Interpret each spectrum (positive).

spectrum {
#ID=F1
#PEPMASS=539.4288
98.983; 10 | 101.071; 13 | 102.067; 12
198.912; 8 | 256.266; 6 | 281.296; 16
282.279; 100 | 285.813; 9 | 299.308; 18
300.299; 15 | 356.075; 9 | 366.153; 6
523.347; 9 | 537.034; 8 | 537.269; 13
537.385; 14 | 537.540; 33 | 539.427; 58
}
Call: Best ion formula, uncertain: C32H59O6+. This spectrum alone may not be enough to confirm it. Some main peaks are unassigned, so the spectrum may be mixed. Eluted at 9.2 min.

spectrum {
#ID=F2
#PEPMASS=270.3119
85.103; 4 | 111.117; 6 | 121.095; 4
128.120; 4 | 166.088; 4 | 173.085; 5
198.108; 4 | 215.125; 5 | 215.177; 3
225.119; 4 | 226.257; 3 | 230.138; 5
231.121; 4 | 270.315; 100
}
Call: The ion is C18H40N+. This scan alone may not settle the call. Eluted at 9.2 min.

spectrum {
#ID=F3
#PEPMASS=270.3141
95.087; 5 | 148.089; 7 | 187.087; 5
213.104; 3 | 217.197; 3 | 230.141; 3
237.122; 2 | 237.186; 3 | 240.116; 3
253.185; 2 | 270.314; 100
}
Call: Best ion formula, uncertain: C18H40N+. This scan alone may not settle the call. Eluted at 9.2 min.

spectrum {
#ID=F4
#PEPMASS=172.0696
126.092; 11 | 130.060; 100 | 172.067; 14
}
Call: Losses from the precursor: C2H2O to 130.060. C6H10N3O3+; most likely C6H9N3O3 as [M+H]+. No structure assigned. This scan alone may not settle the call. Confidence 0.84. Eluted at 9.2 min.

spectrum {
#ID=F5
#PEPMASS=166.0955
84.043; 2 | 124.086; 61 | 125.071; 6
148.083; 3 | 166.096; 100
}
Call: Losses from the precursor: C2H2O to 124.086. Main product ions: 125.071 C6H9N2O+, 124.086 C6H10N3+. C8H12N3O+; most likely C8H11N3O as [M+H]+. No structure assigned. Confidence 0.89. Eluted at 9.2 min.
Structure candidates for C8H11N3O [M+H]+, most likely first: CC(=O)Nc1ccc(C)c(N)n1 (in silico) (8%); CC(=O)Nc1cc(C)cc(N)n1 (in silico) (4%); CC(=O)Nc1nc(N)ccc1C (in silico) (3%); not listed (85%)

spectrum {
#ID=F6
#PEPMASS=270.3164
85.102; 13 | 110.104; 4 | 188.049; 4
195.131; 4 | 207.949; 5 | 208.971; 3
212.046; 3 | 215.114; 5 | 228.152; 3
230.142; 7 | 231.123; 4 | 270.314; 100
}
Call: Best ion formula, uncertain: C18H40N+. Eluted at 9.2 min.

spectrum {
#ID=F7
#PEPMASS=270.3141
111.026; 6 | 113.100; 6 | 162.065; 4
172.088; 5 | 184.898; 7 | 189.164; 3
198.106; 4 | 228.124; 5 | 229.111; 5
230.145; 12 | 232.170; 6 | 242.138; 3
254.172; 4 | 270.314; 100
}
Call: The ion is C18H40N+. This scan alone may not settle the call. Eluted at 9.3 min.

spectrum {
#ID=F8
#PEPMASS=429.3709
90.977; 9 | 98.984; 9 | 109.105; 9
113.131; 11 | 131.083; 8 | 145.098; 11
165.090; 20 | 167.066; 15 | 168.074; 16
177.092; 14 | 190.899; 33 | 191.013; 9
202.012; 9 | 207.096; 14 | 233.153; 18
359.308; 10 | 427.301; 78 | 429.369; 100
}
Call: The ion is C29H49O2+. This scan alone may not settle the call. Eluted at 9.3 min.

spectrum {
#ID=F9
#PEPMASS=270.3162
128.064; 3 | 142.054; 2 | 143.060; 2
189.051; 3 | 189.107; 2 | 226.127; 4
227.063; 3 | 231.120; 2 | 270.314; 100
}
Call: The ion is C18H40N+. This scan alone may not settle the call. Eluted at 9.3 min.

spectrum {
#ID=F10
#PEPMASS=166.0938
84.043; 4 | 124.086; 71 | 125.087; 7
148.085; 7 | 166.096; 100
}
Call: Formula candidates: C6H13N3NaO+, score 0.08. Eluted at 9.4 min.

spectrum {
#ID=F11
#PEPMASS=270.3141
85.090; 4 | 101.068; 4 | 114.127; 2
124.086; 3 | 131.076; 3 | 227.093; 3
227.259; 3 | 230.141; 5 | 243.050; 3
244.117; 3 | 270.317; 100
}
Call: Best ion formula, uncertain: C18H40N+. This scan alone may not settle the call. Eluted at 9.4 min.

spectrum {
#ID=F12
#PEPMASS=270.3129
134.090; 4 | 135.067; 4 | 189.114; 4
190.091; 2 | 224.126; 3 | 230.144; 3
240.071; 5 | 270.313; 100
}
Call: The ion is C18H40N+. This scan alone may not settle the call. Eluted at 9.4 min.

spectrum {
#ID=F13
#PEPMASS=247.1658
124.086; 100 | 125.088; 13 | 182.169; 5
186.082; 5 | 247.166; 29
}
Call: Best ion formula, uncertain: C12H19N6+. This scan alone may not settle the call. Confidence 0.86. Eluted at 9.5 min.

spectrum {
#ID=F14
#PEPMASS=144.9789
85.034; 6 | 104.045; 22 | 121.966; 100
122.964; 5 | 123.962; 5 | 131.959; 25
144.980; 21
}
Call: Likely inorganic or metal-containing ion. This scan alone may not settle the call. Confidence 0.64. Eluted at 9.5 min.

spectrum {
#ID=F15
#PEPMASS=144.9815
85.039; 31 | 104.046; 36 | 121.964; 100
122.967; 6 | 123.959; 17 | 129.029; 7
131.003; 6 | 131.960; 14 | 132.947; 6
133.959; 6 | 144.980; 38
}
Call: Best ion formula, uncertain: C5H2N2NaS+. This scan alone may not settle the call. Some main peaks are unassigned, so the spectrum may be mixed. Eluted at 9.5 min.

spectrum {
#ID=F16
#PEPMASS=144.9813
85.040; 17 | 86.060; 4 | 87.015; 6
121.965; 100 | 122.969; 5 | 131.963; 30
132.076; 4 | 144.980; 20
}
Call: Likely inorganic or metal-containing ion. Confidence 0.80. Eluted at 9.5 min.

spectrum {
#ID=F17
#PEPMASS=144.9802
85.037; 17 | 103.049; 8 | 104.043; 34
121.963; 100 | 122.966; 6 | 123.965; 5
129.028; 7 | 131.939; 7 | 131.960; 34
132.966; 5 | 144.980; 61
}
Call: Best ion formula, uncertain: C2H7ClO3P+. This scan alone may not settle the call. Some main peaks are unassigned, so the spectrum may be mixed. Eluted at 9.6 min.

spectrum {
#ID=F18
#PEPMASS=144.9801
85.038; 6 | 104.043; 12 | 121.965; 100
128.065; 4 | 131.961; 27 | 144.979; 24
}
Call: Best ion formula, uncertain: C2H7ClO3P+. This scan alone may not settle the call. Some main peaks are unassigned, so the spectrum may be mixed. Eluted at 9.6 min.

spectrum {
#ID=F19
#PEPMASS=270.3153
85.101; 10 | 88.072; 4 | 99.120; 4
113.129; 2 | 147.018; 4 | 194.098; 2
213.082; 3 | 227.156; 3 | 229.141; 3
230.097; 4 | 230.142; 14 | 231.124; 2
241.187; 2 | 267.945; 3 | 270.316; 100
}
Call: Best ion formula, uncertain: C18H40N+. Eluted at 9.6 min.

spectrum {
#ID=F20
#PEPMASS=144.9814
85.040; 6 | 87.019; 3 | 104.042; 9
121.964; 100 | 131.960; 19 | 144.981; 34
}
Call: Best ion formula, uncertain: C5H2N2NaS+. This scan alone may not settle the call. Some main peaks are unassigned, so the spectrum may be mixed. Eluted at 9.6 min.

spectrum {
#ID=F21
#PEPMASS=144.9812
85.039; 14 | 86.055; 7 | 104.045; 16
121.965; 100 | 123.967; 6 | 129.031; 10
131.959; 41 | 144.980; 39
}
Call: The ion is C5H2N2NaS+. This scan alone may not settle the call. Some main peaks are unassigned, so the spectrum may be mixed. Eluted at 9.6 min.

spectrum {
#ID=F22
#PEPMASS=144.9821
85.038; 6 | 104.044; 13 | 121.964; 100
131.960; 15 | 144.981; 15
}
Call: The ion is C5H2N2NaS+. This scan alone may not settle the call. Some main peaks are unassigned, so the spectrum may be mixed. Eluted at 9.6 min.

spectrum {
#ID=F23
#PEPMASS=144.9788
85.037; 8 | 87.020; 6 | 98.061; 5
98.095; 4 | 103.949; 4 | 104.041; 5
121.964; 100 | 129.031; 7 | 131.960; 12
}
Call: Likely inorganic or metal-containing ion. Confidence 0.80. Eluted at 9.6 min.

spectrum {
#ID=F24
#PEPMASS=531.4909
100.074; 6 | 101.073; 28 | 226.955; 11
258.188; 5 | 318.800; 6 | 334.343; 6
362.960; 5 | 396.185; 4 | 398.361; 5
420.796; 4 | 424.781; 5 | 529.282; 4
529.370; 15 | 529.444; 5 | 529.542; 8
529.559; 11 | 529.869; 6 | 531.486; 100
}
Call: Best ion formula, uncertain: C32H64N2NaO2+. This ion alone may not settle the call. Eluted at 9.7 min.

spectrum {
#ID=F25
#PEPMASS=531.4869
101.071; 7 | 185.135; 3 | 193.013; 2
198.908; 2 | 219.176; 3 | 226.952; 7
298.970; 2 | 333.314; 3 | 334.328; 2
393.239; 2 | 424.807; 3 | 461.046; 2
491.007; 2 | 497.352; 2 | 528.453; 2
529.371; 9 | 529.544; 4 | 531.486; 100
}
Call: Best ion formula, uncertain: C32H64N2NaO2+. This ion alone may not settle the call. Eluted at 9.7 min.

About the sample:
Species: Homo sapiens
Acquired on: maXis impact HD
Study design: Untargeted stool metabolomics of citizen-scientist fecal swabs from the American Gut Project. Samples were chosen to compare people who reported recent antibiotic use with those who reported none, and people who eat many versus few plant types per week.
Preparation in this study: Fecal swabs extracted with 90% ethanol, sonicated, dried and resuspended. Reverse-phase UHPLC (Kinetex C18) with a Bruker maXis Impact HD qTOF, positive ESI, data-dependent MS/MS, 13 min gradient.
Extract: 90% ethanol-water
Method: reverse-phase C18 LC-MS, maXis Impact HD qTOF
Material: stool (fecal swab)
Study: American Gut Phase 1 - Metabolomics
Accession: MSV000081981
